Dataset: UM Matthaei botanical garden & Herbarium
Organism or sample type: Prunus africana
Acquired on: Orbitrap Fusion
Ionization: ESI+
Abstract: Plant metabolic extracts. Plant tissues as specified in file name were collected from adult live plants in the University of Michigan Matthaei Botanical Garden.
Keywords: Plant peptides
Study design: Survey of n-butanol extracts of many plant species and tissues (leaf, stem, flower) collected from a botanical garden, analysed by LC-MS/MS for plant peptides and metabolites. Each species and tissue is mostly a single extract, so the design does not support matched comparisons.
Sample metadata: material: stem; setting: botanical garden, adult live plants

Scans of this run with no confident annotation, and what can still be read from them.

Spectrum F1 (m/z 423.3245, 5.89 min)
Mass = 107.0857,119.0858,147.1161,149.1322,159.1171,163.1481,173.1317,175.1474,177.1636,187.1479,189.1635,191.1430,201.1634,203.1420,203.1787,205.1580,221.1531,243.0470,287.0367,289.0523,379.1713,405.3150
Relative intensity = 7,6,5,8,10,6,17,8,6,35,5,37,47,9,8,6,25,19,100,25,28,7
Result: The ion is C29H43O2+. This scan alone may not settle the call.

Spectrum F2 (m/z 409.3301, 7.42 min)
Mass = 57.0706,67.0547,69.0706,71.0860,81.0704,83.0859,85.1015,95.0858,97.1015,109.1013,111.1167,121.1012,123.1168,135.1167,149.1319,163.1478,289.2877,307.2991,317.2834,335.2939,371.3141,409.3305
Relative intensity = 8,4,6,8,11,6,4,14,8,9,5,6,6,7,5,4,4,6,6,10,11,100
label = C4H9+,C5H7+,C5H9+,C5H11+,C6H9+,C6H11+,C6H13+,C7H11+,C7H13+,C8H13+,C8H15+,C9H13+,C9H15+,C10H15+,C11H17+,C12H19+,-,C21H39O+,C22H37O+ (loss of C3H8O3),C22H39O2+ (loss of C3H6O2),-,C25H45O4+ (precursor)
Result: Best ion formula, uncertain: C25H45O4+.

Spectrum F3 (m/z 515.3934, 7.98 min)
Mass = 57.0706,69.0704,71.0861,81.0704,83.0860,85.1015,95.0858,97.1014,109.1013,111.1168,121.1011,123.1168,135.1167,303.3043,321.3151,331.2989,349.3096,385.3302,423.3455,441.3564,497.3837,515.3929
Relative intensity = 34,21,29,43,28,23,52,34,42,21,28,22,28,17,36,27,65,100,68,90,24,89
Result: Precursor loses H2O to 497.3837. Low-mass fragments fit 135.1167 C10H15+, 123.1168 C9H15+, 121.1011 C9H13+, 111.1168 C8H15+, 109.1013 C8H13+, 97.1014 C7H13+, 95.0858 C7H11+, 85.1015 C6H13+, 83.0860 C6H11+, 81.0704 C6H9+, 71.0861 C5H11+, 69.0704 C5H9+. Formula: undetermined. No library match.

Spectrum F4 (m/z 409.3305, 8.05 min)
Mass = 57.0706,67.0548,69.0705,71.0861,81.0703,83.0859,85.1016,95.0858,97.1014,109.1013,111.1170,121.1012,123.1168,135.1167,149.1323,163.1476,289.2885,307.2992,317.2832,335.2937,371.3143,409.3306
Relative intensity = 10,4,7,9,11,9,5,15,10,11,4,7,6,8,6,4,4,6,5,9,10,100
label = C4H9+,C5H7+,C5H9+,C5H11+,C6H9+,C6H11+,C6H13+,C7H11+,C7H13+,C8H13+,C8H15+,C9H13+,C9H15+,C10H15+,C11H17+,C12H19+,C21H37+,C21H39O+,C22H37O+ (loss of C3H8O3),C22H39O2+ (loss of C3H6O2),-,C25H45O4+ (precursor)
Result: Best ion formula, uncertain: C25H45O4+.

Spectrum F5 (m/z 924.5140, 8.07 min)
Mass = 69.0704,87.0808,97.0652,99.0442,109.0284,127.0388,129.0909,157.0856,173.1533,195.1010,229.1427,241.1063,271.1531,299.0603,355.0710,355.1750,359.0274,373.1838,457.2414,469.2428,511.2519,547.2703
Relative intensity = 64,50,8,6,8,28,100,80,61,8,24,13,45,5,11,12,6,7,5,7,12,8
label = C5H9+,C5H11O+,C6H9O+,C5H7O2+,C6H5O2+,C6H7O3+,C7H13O2+,C8H13O3+,C10H21O2+,C11H15O3+,C12H21O4+,C12H17O5+,C12H21N3O4+•,-,C21H11N2O4+,C18H27O7+,-,C16H30NaO8+,-,-,C36H33NO2+•,-
Result: Best ion formula, uncertain: C55H71N3NaO8+. This ion alone may not settle the call.

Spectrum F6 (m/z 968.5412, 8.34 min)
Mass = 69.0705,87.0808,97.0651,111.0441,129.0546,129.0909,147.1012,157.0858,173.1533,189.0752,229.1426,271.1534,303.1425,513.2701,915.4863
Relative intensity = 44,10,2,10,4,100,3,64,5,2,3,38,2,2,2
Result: Low-mass fragments fit 157.0858 C8H13O3+, 129.0909 C7H13O2+, 111.0441 C6H7O2+, 87.0808 C5H11O+, 69.0705 C5H9+. Formula: undetermined. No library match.
